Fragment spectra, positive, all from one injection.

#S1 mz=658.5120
over 25%	133.086; 177.112
5 to 25%	117.092 [C6H13O2+]; 127.146; 134.089; 175.097 [C8H15O4+]; 183.211 [C13H27+]; 221.137 [C10H21O5+]; 227.238 [C15H31O+]; 265.168; 271.263 [C17H35O2+]; 315.289 [C19H39O3+]; 371.230 [C16H35O9+]; 415.254 [C18H39O10+]; 459.280 [C20H43O11+]; 641.482 [C33H69O11+ (loss of NH3)]; 642.484; 658.509 [precursor]
up to 5%	135.102; 184.214; 283.177; 309.191 [C14H29O7+]
Interpretation: Tentatively C13-Alcohol-10-ethoxylate, CCCCCCCCCCCCCOCCOCCOCCOCCOCCOCCOCCOCCOCCOCCO or a related isomer (C33H68O11, [M+NH4]+). Likely class: Organooxygen compounds. Confidence 0.52. Eluted at 9.1 min.
Structure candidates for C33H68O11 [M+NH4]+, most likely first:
C13-Alcohol-10-ethoxylate, CCCCCCCCCCCCCOCCOCCOCCOCCOCCOCCOCCOCCOCCOCCO: 0.41
CC(C)CCCCCCCCCCOCCOCCOCCOCCOCCOCCOCCOCCOCCOCCO: 0.04
not listed: 0.55

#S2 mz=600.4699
over 25%	133.086; 169.195 [C12H25+]; 177.112; 213.221 [C14H29O+]; 257.248 [C16H33O2+]; 583.441 [C30H63O10+ (loss of NH3)]
5 to 25%	117.089; 161.117 [C8H17O3+]; 178.112; 195.121 [C8H19O5+]; 214.217 [C13H28NO+]; 221.138 [C10H21O5+]; 239.149 [C10H23O6+]; 265.165 [C12H25O6+]; 301.272 [C18H37O3+]; 302.276; 327.202 [C14H31O8+]; 415.254 [C18H39O10+]; 416.259; 539.421 [C28H59O9+ (loss of C2H7NO)]; 584.446; 600.468 [precursor]
Interpretation: Tentatively Polidocanol, CCCCCCCCCCCCOCCOCCOCCOCCOCCOCCOCCOCCOCCO or a related isomer (C30H62O10, [M+NH4]+). Confidence 0.58. Eluted at 8.7 min.
Structure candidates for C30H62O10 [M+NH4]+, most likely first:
Polidocanol, CCCCCCCCCCCCOCCOCCOCCOCCOCCOCCOCCOCCOCCO: 0.58
not listed: 0.42

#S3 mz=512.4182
over 25%	133.086; 177.112; 327.203 [C14H31O8+]; 495.389 [C26H55O8+ (loss of NH3)]
5 to 25%	113.132 [C8H17+]; 134.088; 135.101 [C6H15O3+]; 151.100; 169.196 [C12H25+]; 178.119; 213.221 [C14H29O+]; 214.225; 221.138 [C10H21O5+]; 239.149 [C10H23O6+]; 257.247 [C16H33O2+]; 258.252; 283.175 [C12H27O7+]; 301.273; 328.204; 451.360 [C24H51O7+ (loss of C2H7NO)]; 496.392
up to 5%	407.337 [C22H47O6+]
Interpretation: Tentatively Dodecylheptaglycol, CCCCCCCCCCCCOCCOCCOCCOCCOCCOCCOCCO or a related isomer (C26H54O8, [M+NH4]+). Confidence 0.64. Eluted at 8.7 min.
Structure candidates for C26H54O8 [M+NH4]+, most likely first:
Dodecylheptaglycol, CCCCCCCCCCCCOCCOCCOCCOCCOCCOCCOCCO: 0.64
not listed: 0.36

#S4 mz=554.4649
over 25%	133.086; 177.113; 327.202 [C14H31O8+]; 537.438 [C29H61O8+ (loss of NH3)]
5 to 25%	113.135; 117.091 [C6H13O2+]; 134.089; 141.164 [C10H21+]; 178.116; 195.121 [C8H19O5+]; 211.242 [C15H31+]; 221.139; 239.148 [C10H23O6+]; 255.266 [C17H35O+]; 256.273; 283.175 [C12H27O7+]; 299.297 [C19H39O2+]; 328.204; 343.322; 449.382 [C25H53O6+]; 538.436 [C28H60NO8+ (loss of CH4)]; 554.465 [precursor]
Interpretation: Tentatively CCCCCCCCCCCCCCCOCCOCCOCCOCCOCCOCCOCCO or a related isomer (C29H60O8, [M+NH4]+). Confidence 0.54. Eluted at 10.1 min.
Structure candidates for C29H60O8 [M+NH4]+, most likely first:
CCCCCCCCCCCCCCCOCCOCCOCCOCCOCCOCCOCCO: 0.54
not listed: 0.46

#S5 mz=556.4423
over 25%	133.086; 177.112; 539.411 [C28H59O9+ (loss of NH3)]
5 to 25%	111.117 [C8H15+]; 113.132 [C8H17+]; 117.090 [C6H13O2+]; 127.148 [C9H19+]; 131.070 [C6H11O3+]; 134.089; 169.195 [C12H25+]; 170.197; 178.115; 213.221 [C14H29O+]; 221.137 [C10H21O5+]; 257.246 [C16H33O2+]; 258.252; 283.176 [C12H27O7+]; 301.273 [C18H37O3+]; 371.227 [C16H35O9+]; 495.387 [C26H55O8+ (loss of C2H7NO)]; 540.418; 556.439 [precursor]
Interpretation: Tentatively Octaethylene glycol monododecyl ether, CCCCCCCCCCCCOCCOCCOCCOCCOCCOCCOCCOCCO or a related isomer (C28H58O9, [M+NH4]+). Likely class: Organooxygen compounds. Confidence 0.60. Eluted at 8.7 min.
Structure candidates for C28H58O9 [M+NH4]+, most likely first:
Octaethylene glycol monododecyl ether, CCCCCCCCCCCCOCCOCCOCCOCCOCCOCCOCCOCCO: 0.60
not listed: 0.40

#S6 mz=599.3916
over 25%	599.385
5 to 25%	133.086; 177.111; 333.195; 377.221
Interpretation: Tentative composition C34H56NaO7+. This ion alone may not settle the call. Confidence 0.54. Eluted at 9.6 min.

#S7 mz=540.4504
over 25%	133.086; 177.112; 327.204 [C14H31O8+]
5 to 25%	127.146; 134.088; 135.091; 141.162 [C10H21+]; 178.116; 195.119 [C15H15+]; 197.226 [C14H29+]; 221.136; 239.149 [C10H23O6+]; 241.255 [C16H33O+]; 283.178; 285.280 [C18H37O2+]; 286.281; 328.207; 329.308; 523.422 [C28H59O8+ (loss of NH3)]; 524.428
up to 5%	89.061; 540.443 [precursor]
Interpretation: C28H62NO8+; most likely C28H58O8 as [M+NH4]+. No structure assigned. A better scan would help confirm this. Confidence 0.80. Eluted at 9.7 min.
Structure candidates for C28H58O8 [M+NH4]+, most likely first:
CCCCCCCCCCCCCCOCCOCCOCCOCCOCCOCCOCCO: 0.32
not listed: 0.68

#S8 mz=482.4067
over 25%	133.086; 177.113; 283.176 [C12H27O7+]
5 to 25%	111.118 [C8H15+]; 134.090; 151.096 [C6H15O4+]; 178.114; 183.211 [C13H27+]; 195.120; 221.140; 227.238 [C15H31O+]; 239.148 [C10H23O6+]; 271.267; 284.177; 315.289; 421.353 [C23H49O6+ (loss of C2H7NO)]; 465.379 [C25H53O7+ (loss of NH3)]
up to 5%	117.090 [C6H13O2+]; 127.151; 184.215
Interpretation: C25H56NO7+; most likely C25H52O7 as [M+NH4]+. No structure assigned. Confidence 0.87. Eluted at 9.2 min.
Structure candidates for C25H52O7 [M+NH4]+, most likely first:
CCCCCCCCCCCCCOCCOCCOCCOCCOCCOCCO: 0.24
CCCCCCCCCCCC(C)OCCOCCOCCOCCOCCOCCO (in silico): 0.08
not listed: 0.68

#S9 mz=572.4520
over 25%	215.129 [C11H19O4+]; 283.264 [C18H35O2+]; 284.267
5 to 25%	133.084; 216.131; 572.448 [precursor]
up to 5%	125.093; 177.112; 221.136
Interpretation: Tentative composition C32H62NO7+. Confidence 0.67. Eluted at 8.8 min.
Structure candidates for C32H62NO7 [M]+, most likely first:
CCCCCCCCCCCCCCCC(=O)OCC[N+](C)(CCO)CCOC(=O)CCCCCCCC(=O)O (in silico): 0.14
not listed: 0.86

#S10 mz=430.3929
over 25%	311.298 [C20H39O2+]; 312.299
5 to 25%	430.391 [precursor]
up to 5%	311.875; 313.302
Interpretation: Tentatively bis(2-hydroxyethyl)-methyl-(2-octadecanoyloxyethyl)azanium, CCCCCCCCCCCCCCCCCC(=O)OCC[N+](C)(CCO)CCO or a related isomer (C25H52NO4, [M]+). Confidence 0.62. Eluted at 8.9 min.
Structure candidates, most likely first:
bis(2-hydroxyethyl)-methyl-(2-octadecanoyloxyethyl)azanium, CCCCCCCCCCCCCCCCCC(=O)OCC[N+](C)(CCO)CCO as [M]+: 0.62
2-(2-prop-2-enoxyethoxy)ethyl octadecanoate, C=CCOCCOCCOC(=O)CCCCCCCCCCCCCCCCC as [M+NH4]+: 0.04
2-[2-[2-(methylamino)ethoxy]ethoxy]ethyl octadecanoate, CCCCCCCCCCCCCCCCCC(=O)OCCOCCOCCNC as [M+H]+: 0.03
not listed: 0.31

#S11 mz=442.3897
over 25%	309.280 [C20H37O2+]
5 to 25%	310.282; 442.389 [precursor]
up to 5%	311.285; 323.295
Interpretation: Tentative composition C26H52NO4+. A better scan would help confirm this. Confidence 0.87. Eluted at 8.8 min.

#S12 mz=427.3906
over 25%	324.327 [C21H42NO+]; 325.330
5 to 25%	309.278 [C20H37O2+]
up to 5%	295.266; 310.282; 385.176
Interpretation: Tentatively carboxymethyl-dimethyl-[3-(octadecanoylamino)propyl]azanium, CCCCCCCCCCCCCCCCCC(=O)NCCC[N+](C)(C)CC(=O)[O-] or a related isomer (C25H50N2O3, [M+H]+). Confidence 0.68. Eluted at 8.7 min.
Structure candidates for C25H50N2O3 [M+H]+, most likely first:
carboxymethyl-dimethyl-[3-(octadecanoylamino)propyl]azanium, CCCCCCCCCCCCCCCCCC(=O)NCCC[N+](C)(C)CC(=O)[O-]: 0.68
CC(C)CCCCCCCCCCCCCCC(=O)NCCC[N+](C)(C)CC(=O)[O-]: 0.06
not listed: 0.26

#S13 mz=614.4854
over 25%	133.086; 177.112; 183.210 [C13H27+]; 597.455 [C31H65O10+ (loss of NH3)]
5 to 25%	113.133 [C8H17+]; 117.091 [C6H13O2+]; 134.090; 141.164 [C10H21+]; 175.098 [C8H15O4+]; 178.115; 184.214; 221.138 [C10H21O5+]; 227.237 [C15H31O+]; 265.165 [C12H25O6+]; 271.264 [C17H35O2+]; 272.267; 309.190 [C14H29O7+]; 315.288 [C19H39O3+]; 371.226 [C16H35O9+]; 415.255 [C18H39O10+]; 598.462; 614.484 [precursor]
Interpretation: Tentatively CCCCCCCCCCCCCOCCOCCOCCOCCOCCOCCOCCOCCOCCO or a related isomer (C31H64O10, [M+NH4]+). Confidence 0.51. Eluted at 9.2 min.
Structure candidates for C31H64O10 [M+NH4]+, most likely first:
CCCCCCCCCCCCCOCCOCCOCCOCCOCCOCCOCCOCCOCCO: 0.37
CC(C)CCCCCCCCCCOCCOCCOCCOCCOCCOCCOCCOCCOCCO: 0.06
CCCCCCCCCCC(C)COCCOCCOCCOCCOCCOCCOCCOCCOCCO: 0.04
not listed: 0.53

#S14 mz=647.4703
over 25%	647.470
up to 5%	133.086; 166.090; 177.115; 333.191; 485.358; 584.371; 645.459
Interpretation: Tentative composition C33H68NaO10+. A better scan would help confirm this. Eluted at 10.0 min.

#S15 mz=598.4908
over 25%	133.086; 177.113; 371.230 [C16H35O9+]
5 to 25%	97.102 [C7H13+]; 111.116 [C8H15+]; 117.090 [C6H13O2+]; 127.146 [C9H19+]; 131.069 [C6H11O3+]; 134.090; 155.177; 178.115; 211.243 [C15H31+]; 221.138; 255.267 [C17H35O+]; 283.176 [C12H27O7+]; 299.292 [C19H39O2+]; 327.202 [C14H31O8+]; 343.322; 372.229; 581.463 [C31H65O9+ (loss of NH3)]; 582.464
up to 5%	125.134 [C9H17+]
Interpretation: Tentatively CCCCCCCCCCCCCCCOCCOCCOCCOCCOCCOCCOCCOCCO or a related isomer (C31H64O9, [M+NH4]+). Confidence 0.51. Eluted at 10.1 min.
Structure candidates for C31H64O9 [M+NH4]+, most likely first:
CCCCCCCCCCCCCCCOCCOCCOCCOCCOCCOCCOCCOCCO: 0.41
not listed: 0.59

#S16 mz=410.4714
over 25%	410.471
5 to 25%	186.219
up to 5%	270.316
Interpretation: Composition C28H60N+; not identified further. A better scan would help confirm this. Eluted at 11.1 min.

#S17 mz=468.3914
over 25%	133.086; 177.111; 283.175 [C12H27O7+]; 451.363 [C24H51O7+ (loss of NH3)]
5 to 25%	89.056; 111.113; 117.091 [C6H13O2+]; 127.149 [C9H19+]; 134.089; 169.196 [C12H25+]; 170.200; 178.115; 195.122 [C8H19O5+]; 213.220 [C14H29O+]; 239.150 [C10H23O6+]; 245.153; 257.248 [C16H33O2+]; 284.181; 301.273; 309.279; 407.340 [C22H47O6+ (loss of C2H7NO)]; 452.363
Interpretation: Tentatively Hexaethylene glycol monododecyl ether, CCCCCCCCCCCCOCCOCCOCCOCCOCCOCCO or a related isomer (C24H50O7, [M+NH4]+). Confidence 0.54. Eluted at 8.8 min.
Structure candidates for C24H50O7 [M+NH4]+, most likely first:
Hexaethylene glycol monododecyl ether, CCCCCCCCCCCCOCCOCCOCCOCCOCCOCCO: 0.54
not listed: 0.46

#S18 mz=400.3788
over 25%	311.294 [C20H39O2+ (loss of C4H11NO)]; 312.297; 400.379 [precursor]
5 to 25%	313.300; 341.306 [C21H41O3+ (loss of C3H9N)]
up to 5%	283.262 [C18H35O2+]; 342.311
Interpretation: Tentative composition C24H50NO3+. Confidence 0.86. Eluted at 9.2 min.
Structure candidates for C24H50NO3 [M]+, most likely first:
2-hydroxyethyl-dimethyl-(2-octadecanoyloxyethyl)azanium, CCCCCCCCCCCCCCCCCC(=O)OCC[N+](C)(C)CCO: 0.45
not listed: 0.55

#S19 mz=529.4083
over 25%	529.406 [precursor]
5 to 25%	171.137 [C10H19O2+]; 283.260 [C18H35O2+]; 377.217
Interpretation: C28H58NaO7+; most likely C28H58O7 as [M+Na]+. No structure assigned. This ion alone may not settle the call. Confidence 0.87. Eluted at 10.3 min.

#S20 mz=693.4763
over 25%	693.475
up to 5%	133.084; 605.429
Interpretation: C34H70NaO12+; most likely C34H70O12 as [M+Na]+. No structure assigned. This ion alone may not settle the call. Confidence 0.82. Eluted at 8.7 min.

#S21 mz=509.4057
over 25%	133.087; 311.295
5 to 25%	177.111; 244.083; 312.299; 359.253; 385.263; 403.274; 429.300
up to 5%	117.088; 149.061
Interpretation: Tentative composition C27H57O8+. A better scan would help confirm this. Some main peaks are unassigned, so the spectrum may be mixed. Eluted at 9.2 min.

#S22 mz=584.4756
over 25%	133.086; 177.112; 371.229 [C16H35O9+]; 567.447 [C30H63O9+ (loss of NH3)]
5 to 25%	134.089; 135.098; 161.118 [C8H17O3+]; 178.116; 197.227 [C14H29+]; 221.138 [C10H21O5+]; 239.149 [C10H23O6+]; 241.251 [C16H33O+]; 265.168; 283.174 [C12H27O7+]; 283.261 [C18H35O2+]; 285.278 [C18H37O2+]; 309.190 [C14H29O7+]; 327.203 [C14H31O8+]; 329.305; 330.308; 568.447 [C29H62NO9+ (loss of CH4)]; 584.471 [precursor]
Interpretation: Tentatively CCCCCCCCCCCCCCOCCOCCOCCOCCOCCOCCOCCOCCO or a related isomer (C30H62O9, [M+NH4]+). Confidence 0.52. Eluted at 9.6 min.
Structure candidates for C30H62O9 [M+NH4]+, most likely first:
CCCCCCCCCCCCCCOCCOCCOCCOCCOCCOCCOCCOCCO: 0.52
not listed: 0.48

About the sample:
Organism listed for the study: Homo sapiens
Mass spectrometer: maXis
Sample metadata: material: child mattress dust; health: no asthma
Study: Mattress Dust
